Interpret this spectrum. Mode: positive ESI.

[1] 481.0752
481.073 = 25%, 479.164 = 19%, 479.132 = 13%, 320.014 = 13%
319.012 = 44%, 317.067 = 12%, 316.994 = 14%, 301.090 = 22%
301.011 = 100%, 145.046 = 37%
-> Mass differences fit C6H12O6 to 301.011. Observed at 16 s.

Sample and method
Instrument: maXis
Study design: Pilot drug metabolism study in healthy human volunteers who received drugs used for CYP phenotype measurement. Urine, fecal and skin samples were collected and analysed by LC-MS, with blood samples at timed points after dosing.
Run details: run type: blank
Title: DrugMetabolism
